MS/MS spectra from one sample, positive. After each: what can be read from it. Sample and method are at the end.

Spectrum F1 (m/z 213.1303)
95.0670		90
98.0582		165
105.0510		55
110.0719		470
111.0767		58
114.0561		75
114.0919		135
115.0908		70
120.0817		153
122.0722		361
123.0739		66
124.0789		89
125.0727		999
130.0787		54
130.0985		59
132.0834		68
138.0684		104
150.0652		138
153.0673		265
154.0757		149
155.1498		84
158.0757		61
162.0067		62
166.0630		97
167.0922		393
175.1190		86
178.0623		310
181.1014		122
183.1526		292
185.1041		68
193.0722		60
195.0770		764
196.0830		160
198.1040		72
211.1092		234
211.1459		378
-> No confident formula. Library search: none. Elutes at 2.8 min.

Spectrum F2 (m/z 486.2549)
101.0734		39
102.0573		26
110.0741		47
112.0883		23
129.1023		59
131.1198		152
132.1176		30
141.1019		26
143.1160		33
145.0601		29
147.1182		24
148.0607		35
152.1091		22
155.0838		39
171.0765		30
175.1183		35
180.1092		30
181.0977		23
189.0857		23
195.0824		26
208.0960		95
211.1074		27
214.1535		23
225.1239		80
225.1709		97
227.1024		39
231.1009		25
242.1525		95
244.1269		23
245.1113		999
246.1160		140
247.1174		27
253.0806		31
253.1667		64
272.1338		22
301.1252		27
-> The ion is C21H36N5O8+. A better scan would help confirm this. Elutes at 2.8 min.
Peak formulas, by exact mass: 129.1023 = C6H13N2O+; 225.1239 = C11H17N2O3+; 225.1709 = C11H21N4O+; 245.1113 = C5H17N4O7+

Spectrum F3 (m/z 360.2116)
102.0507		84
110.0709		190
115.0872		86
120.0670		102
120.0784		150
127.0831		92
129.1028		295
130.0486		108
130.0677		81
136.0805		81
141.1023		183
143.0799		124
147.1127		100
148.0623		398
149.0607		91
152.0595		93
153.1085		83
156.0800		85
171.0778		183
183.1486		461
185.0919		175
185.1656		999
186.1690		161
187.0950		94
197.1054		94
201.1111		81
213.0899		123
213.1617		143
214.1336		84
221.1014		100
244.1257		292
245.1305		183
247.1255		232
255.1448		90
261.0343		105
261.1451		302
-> Ion C16H30N3O6+, likely [M+H]+ of C16H29N3O6; structure open. Elutes at 2.8 min.
Peak formulas, by exact mass: 110.0709 = C5H8N3+; 115.0872 = C5H11N2O+; 120.0670 = C4H10NO3+; 129.1028 = C6H13N2O+; 141.1023 = C7H13N2O+; 147.1127 = C6H15N2O2+; 149.0607 = C9H9O2+; 171.0778 = C7H11N2O3+; 183.1486 = C10H19N2O+; 185.0919 = C8H13N2O3+; 185.1656 = C10H21N2O+; 213.1617 = C11H21N2O2+; 214.1336 = C13H16N3+; 245.1305 = C14H17N2O2+; 261.1451 = C11H21N2O5+

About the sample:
Sample origin: Cutibacterium acnes
Acquired on: maXis
Material: culture supernatant XAD16 extract
Method: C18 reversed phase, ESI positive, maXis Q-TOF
Strain: KPA171202
Medium: BHI liquid medium
Treatment: monoculture
Setting: anaerobic culture
Study: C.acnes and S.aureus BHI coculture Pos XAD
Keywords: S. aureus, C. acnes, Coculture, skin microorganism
